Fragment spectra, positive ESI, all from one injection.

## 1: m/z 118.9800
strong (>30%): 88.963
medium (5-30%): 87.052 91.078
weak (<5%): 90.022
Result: Reads as inorganic or metal-containing ion. A better scan would help confirm this. Estimated probability 0.78. Retention time: 10.7 min.

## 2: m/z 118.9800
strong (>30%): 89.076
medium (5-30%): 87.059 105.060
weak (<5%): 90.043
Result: Reads as inorganic or metal-containing ion. A better scan would help confirm this. Estimated probability 0.78. Retention time: 10.7 min.

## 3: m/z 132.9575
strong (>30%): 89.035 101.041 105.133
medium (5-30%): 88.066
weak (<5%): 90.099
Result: Reads as inorganic or metal-containing ion. A better scan would help confirm this. Estimated probability 0.70. Retention time: 10.7 min.

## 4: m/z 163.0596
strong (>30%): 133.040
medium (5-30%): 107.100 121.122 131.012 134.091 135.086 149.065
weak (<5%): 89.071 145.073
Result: Ion formula probably C6H11O5+. A better scan would help confirm this. Much of the strong signal is not assigned to this ion. Retention time: 10.7 min.

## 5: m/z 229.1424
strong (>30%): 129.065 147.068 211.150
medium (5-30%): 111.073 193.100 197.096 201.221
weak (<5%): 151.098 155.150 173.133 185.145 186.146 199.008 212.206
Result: Ion formula probably C12H21O4+. A better scan would help confirm this. Much of the strong signal is not assigned to this ion. Retention time: 10.7 min.

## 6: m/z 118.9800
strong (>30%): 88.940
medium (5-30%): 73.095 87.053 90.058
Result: Reads as inorganic or metal-containing ion. A better scan would help confirm this. Estimated probability 0.77. Retention time: 10.7 min.

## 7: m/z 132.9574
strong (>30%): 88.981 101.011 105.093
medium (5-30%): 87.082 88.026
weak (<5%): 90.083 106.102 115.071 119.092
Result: Reads as inorganic or metal-containing ion. A better scan would help confirm this. Estimated probability 0.66. Retention time: 10.7 min.

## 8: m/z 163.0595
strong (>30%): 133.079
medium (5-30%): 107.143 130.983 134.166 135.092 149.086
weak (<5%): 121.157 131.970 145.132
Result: Ion formula probably C6H11O5+. A better scan would help confirm this. Much of the strong signal is not assigned to this ion. Retention time: 10.7 min.

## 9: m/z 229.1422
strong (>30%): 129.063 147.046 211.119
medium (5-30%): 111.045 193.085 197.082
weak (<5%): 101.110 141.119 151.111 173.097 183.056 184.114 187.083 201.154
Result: Ion formula probably C12H21O4+. A better scan would help confirm this. Much of the strong signal is not assigned to this ion. Retention time: 10.7 min.

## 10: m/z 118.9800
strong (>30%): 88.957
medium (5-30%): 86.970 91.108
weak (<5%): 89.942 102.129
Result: Reads as inorganic or metal-containing ion. A better scan would help confirm this. Estimated probability 0.78. Retention time: 10.7 min.

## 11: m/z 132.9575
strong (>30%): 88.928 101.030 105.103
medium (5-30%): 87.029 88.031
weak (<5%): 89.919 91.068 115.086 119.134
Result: Reads as inorganic or metal-containing ion. A better scan would help confirm this. Estimated probability 0.67. Retention time: 10.7 min.

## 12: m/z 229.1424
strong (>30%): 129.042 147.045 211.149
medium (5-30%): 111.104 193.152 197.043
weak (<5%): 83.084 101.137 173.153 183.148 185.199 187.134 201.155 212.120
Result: Ion formula probably C12H21O4+. A better scan would help confirm this. Much of the strong signal is not assigned to this ion. Retention time: 10.7 min.

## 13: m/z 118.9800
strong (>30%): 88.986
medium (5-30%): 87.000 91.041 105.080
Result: Reads as inorganic or metal-containing ion. A better scan would help confirm this. Estimated probability 0.78. Retention time: 10.8 min.

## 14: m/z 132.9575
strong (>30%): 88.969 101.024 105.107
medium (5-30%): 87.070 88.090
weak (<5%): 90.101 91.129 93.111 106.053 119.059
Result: Reads as inorganic or metal-containing ion. A better scan would help confirm this. Estimated probability 0.63. Retention time: 10.8 min.

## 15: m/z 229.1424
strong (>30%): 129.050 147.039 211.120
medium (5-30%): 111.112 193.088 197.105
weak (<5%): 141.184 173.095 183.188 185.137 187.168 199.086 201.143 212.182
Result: Ion formula probably C12H21O4+. A better scan would help confirm this. Much of the strong signal is not assigned to this ion. Retention time: 10.8 min.

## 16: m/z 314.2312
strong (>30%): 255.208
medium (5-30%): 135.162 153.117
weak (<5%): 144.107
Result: Ion formula probably C17H32NO4+. A better scan would help confirm this. Much of the strong signal is not assigned to this ion. Retention time: 10.8 min.

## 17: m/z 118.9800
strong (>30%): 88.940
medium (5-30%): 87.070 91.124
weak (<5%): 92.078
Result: Reads as inorganic or metal-containing ion. A better scan would help confirm this. Estimated probability 0.78. Retention time: 10.8 min.

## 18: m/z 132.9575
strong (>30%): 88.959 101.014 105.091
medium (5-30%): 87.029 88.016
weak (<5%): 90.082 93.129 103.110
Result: Reads as inorganic or metal-containing ion. A better scan would help confirm this. Estimated probability 0.57. Retention time: 10.8 min.

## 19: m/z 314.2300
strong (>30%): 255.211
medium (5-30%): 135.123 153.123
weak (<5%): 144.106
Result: Ion formula probably C17H32NO4+. A better scan would help confirm this. Much of the strong signal is not assigned to this ion. Retention time: 10.8 min.

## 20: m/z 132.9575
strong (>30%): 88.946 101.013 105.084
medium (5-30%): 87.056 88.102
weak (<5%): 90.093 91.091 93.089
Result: Reads as inorganic or metal-containing ion. A better scan would help confirm this. Estimated probability 0.64. Retention time: 10.8 min.

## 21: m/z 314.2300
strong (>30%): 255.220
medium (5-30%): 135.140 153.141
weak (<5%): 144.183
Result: Ion formula probably C17H32NO4+. A better scan would help confirm this. Estimated probability 0.72. Retention time: 10.8 min.

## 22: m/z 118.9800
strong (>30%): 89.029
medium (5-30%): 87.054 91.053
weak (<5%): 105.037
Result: Reads as inorganic or metal-containing ion. A better scan would help confirm this. Estimated probability 0.78. Retention time: 10.8 min.

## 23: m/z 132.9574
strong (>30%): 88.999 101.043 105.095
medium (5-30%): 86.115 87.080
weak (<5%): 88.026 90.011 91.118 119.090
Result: Reads as inorganic or metal-containing ion. A better scan would help confirm this. Estimated probability 0.64. Retention time: 10.8 min.

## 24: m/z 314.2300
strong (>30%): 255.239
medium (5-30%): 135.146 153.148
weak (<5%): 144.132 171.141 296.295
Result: Ion formula probably C17H32NO4+. A better scan would help confirm this. Much of the strong signal is not assigned to this ion. Retention time: 10.8 min.

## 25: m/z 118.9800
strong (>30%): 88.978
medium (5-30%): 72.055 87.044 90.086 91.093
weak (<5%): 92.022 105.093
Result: Reads as inorganic or metal-containing ion. A better scan would help confirm this. Estimated probability 0.78. Retention time: 10.8 min.

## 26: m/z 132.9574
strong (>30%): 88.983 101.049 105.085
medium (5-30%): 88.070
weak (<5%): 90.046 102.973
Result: Reads as inorganic or metal-containing ion. A better scan would help confirm this. Estimated probability 0.68. Retention time: 10.8 min.

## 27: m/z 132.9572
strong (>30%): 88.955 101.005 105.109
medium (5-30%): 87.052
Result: Reads as inorganic or metal-containing ion. A better scan would help confirm this. Estimated probability 0.53. Retention time: 10.8 min.

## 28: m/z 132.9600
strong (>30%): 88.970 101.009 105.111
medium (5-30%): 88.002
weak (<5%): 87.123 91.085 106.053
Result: Reads as inorganic or metal-containing ion. A better scan would help confirm this. Estimated probability 0.78. Retention time: 10.8 min.

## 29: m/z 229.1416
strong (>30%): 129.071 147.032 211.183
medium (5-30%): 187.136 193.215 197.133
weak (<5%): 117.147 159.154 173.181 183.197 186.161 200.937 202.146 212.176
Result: Ion formula probably C12H21O4+. A better scan would help confirm this. Much of the strong signal is not assigned to this ion. Retention time: 10.9 min.

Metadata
Organism: Homo sapiens
MS platform: LTQ Orbitrap Velos (Thermo Scientific)
Study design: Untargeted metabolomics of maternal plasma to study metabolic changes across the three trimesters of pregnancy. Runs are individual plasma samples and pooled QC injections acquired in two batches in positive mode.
Sample: material: maternal plasma
Title: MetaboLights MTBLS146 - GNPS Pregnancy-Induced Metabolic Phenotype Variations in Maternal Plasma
